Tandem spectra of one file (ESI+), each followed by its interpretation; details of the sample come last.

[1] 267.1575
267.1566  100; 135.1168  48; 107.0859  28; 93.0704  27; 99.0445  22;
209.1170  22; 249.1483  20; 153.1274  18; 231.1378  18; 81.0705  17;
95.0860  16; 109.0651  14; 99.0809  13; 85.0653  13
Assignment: Tentative formulas, best first: C15H23O4+ (100% of fragment height). Under C15H23O4+: fragment formulas: 249.1483 C15H21O3+, 231.1378 C15H19O2+, 209.1170 C12H17O3+, 153.1274 C10H17O+, 135.1168 C10H15+, 109.0651 C7H9O+, 107.0859 C8H11+, 99.0809 C6H11O+, 99.0445 C5H7O2+, 95.0860 C7H11+, 93.0704 C7H9+, 85.0653 C5H9O+, 81.0705 C6H9+. Neutral losses: H2O to 249.1483, 2 H2O to 231.1378. It comes off at 239 s.

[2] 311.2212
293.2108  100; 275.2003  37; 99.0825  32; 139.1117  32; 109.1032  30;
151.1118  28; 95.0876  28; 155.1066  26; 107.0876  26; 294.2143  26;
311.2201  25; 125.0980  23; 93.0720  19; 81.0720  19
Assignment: The ion is C18H31O4+. This scan alone may not settle the call. It comes off at 247 s.
Fragment ions: 311.2201 C18H31O4+ precursor; 293.2108 C18H29O3+; 275.2003 C18H27O2+; 155.1066 C9H15O2+; 151.1118 C10H15O+; 139.1117 C9H15O+

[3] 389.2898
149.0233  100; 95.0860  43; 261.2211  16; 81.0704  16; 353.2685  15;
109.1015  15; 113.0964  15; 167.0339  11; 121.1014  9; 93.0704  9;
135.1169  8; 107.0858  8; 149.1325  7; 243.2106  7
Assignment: Neutral losses: 2 H2O to 353.2685. Low-mass fragments fit 149.1325 C11H17+, 135.1169 C10H15+, 121.1014 C9H13+, 113.0964 C7H13O+, 109.1015 C8H13+, 107.0858 C8H11+, 95.0860 C7H11+, 93.0704 C7H9+, 81.0704 C6H9+. It comes off at 248 s.

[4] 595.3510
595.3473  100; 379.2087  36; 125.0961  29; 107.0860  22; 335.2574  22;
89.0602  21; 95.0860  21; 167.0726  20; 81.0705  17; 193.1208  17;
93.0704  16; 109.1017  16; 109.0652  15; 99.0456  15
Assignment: Low-mass fragments fit 109.1017 C8H13+, 109.0652 C7H9O+, 107.0860 C8H11+, 95.0860 C7H11+, 93.0704 C7H9+, 89.0602 C4H9O2+, 81.0705 C6H9+. Commonly read as 89.0602 (polyethylene glycol unit), though other structures fit. It comes off at 250 s.

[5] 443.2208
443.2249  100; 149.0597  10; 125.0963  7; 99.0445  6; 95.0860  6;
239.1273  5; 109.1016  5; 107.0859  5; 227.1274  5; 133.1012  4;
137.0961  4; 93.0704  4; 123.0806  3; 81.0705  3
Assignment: Tentative formulas, best first: C29H31O4+ (96% of fragment height). Under C29H31O4+: main product ions: 239.1273 C13H19O4+, 227.1274 C12H19O4+, 149.0597 C9H9O2+, 137.0961 C9H13O+, 133.1012 C10H13+, 109.1016 C8H13+, 107.0859 C8H11+, 99.0445 C5H7O2+, 95.0860 C7H11+, 93.0704 C7H9+, 81.0705 C6H9+. It comes off at 250 s.

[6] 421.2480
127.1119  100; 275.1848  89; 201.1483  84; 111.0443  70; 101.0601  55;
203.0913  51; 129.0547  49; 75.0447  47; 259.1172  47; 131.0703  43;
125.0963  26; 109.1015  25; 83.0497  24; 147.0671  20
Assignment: Low-mass fragments fit 111.0443 C6H7O2+, 109.1015 C8H13+, 101.0601 C5H9O2+, 83.0497 C5H7O+, 75.0447 C3H7O2+. It comes off at 255 s.

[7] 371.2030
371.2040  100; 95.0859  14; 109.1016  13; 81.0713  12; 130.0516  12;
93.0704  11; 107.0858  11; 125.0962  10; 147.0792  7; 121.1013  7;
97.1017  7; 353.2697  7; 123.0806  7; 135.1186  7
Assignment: Low-mass fragments fit 121.1013 C9H13+, 109.1016 C8H13+, 107.0858 C8H11+, 97.1017 C7H13+, 95.0859 C7H11+, 93.0704 C7H9+. It comes off at 257 s.

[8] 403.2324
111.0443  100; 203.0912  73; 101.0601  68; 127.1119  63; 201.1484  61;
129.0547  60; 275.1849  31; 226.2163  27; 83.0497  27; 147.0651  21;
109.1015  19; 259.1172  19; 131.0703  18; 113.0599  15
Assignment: Ion C20H35O8+, likely [M+H]+ of C20H34O8; structure open. It comes off at 257 s.
Fragment ions: 275.1849 C14H27O5+; 259.1172 C12H19O6+; 203.0912 C9H15O5+; 201.1484 C11H21O3+; 147.0651 C6H11O4+; 131.0703 C6H11O3+; 129.0547 C6H9O3+; 127.1119 C8H15O+; 113.0599 C6H9O2+; 111.0443 C6H7O2+; 109.1015 C8H13+; 101.0601 C5H9O2+; 83.0497 C5H7O+

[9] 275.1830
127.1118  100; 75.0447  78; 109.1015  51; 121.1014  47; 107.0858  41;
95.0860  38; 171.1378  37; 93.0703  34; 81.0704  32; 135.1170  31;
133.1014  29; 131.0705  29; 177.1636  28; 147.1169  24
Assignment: Low-mass fragments fit 147.1169 C11H15+, 135.1170 C10H15+, 133.1014 C10H13+, 121.1014 C9H13+, 109.1015 C8H13+, 107.0858 C8H11+, 95.0860 C7H11+, 93.0703 C7H9+, 81.0704 C6H9+, 75.0447 C3H7O2+. It comes off at 260 s.

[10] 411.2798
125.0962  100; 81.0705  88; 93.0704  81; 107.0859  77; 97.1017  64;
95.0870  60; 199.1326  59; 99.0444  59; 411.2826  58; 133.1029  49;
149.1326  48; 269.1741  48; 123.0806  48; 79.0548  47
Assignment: Low-mass fragments fit 149.1326 C11H17+, 107.0859 C8H11+, 99.0444 C5H7O2+, 97.1017 C7H13+, 93.0704 C7H9+, 81.0705 C6H9+, 79.0548 C6H7+. It comes off at 261 s.

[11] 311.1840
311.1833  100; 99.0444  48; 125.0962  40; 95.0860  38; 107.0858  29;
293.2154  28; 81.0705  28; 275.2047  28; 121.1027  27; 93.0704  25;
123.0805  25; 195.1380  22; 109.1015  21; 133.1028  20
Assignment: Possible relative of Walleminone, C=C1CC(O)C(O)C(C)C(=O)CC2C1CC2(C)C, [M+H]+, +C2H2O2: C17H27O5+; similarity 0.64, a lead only. Tentative formulas, best first: C17H27O5+ (76% of fragment height). Low-mass fragments fit 109.1015 C8H13+, 107.0858 C8H11+, 99.0444 C5H7O2+, 95.0860 C7H11+, 93.0704 C7H9+, 81.0705 C6H9+. It comes off at 264 s.

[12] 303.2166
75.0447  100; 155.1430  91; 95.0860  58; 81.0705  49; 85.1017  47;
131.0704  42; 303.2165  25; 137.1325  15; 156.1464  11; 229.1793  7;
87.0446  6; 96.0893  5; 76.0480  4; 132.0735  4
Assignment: Tentative composition C16H31O5+. It comes off at 265 s.
Fragment ions: 303.2165 C16H31O5+ precursor; 229.1793 C13H25O3+; 155.1430 C10H19O+; 137.1325 C10H17+; 131.0704 C6H11O3+; 95.0860 C7H11+; 87.0446 C4H7O2+; 85.1017 C6H13+; 81.0705 C6H9+; 75.0447 C3H7O2+

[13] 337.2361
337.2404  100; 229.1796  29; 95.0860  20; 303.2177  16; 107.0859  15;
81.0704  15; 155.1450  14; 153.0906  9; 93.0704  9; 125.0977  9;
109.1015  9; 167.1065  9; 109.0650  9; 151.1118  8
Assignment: Low-mass fragments fit 109.1015 C8H13+, 109.0650 C7H9O+, 107.0859 C8H11+, 95.0860 C7H11+, 93.0704 C7H9+, 81.0704 C6H9+. It comes off at 268 s.

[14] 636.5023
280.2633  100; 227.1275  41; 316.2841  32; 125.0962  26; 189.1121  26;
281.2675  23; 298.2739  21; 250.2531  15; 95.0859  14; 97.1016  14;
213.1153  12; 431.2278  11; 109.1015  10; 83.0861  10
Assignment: Tentative formulas, best first: C34H70NO9+ (80% of fragment height). Low-mass fragments fit 109.1015 C8H13+, 97.1016 C7H13+, 95.0859 C7H11+, 83.0861 C6H11+. It comes off at 272 s.

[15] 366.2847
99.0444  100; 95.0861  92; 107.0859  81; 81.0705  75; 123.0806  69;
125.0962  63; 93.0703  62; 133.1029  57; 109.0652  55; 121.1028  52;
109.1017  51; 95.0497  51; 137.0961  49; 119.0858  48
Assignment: Ion C18H40NO6+, likely [M+NH4]+ of C18H36O6; structure open. It comes off at 273 s.
Fragment ions: 137.0961 C9H13O+; 119.0858 C9H11+; 109.1017 C8H13+; 109.0652 C7H9O+; 107.0859 C8H11+; 99.0444 C5H7O2+; 95.0861 C7H11+; 95.0497 C6H7O+; 93.0703 C7H9+; 81.0705 C6H9+

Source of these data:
Organism: Homo sapiens
MS platform: Q Exactive
Study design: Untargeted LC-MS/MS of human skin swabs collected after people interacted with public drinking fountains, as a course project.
Run details: material: skin swab
Title: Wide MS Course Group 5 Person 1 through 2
